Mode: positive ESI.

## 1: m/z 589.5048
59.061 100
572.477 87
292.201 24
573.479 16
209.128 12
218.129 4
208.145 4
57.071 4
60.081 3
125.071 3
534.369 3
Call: Best ion formula, uncertain: C35H65N4O3+. A better scan would help confirm this. tR 9.9 min.

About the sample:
Species: Homo sapiens
Mass spectrometer: Q-Exactive MS
Study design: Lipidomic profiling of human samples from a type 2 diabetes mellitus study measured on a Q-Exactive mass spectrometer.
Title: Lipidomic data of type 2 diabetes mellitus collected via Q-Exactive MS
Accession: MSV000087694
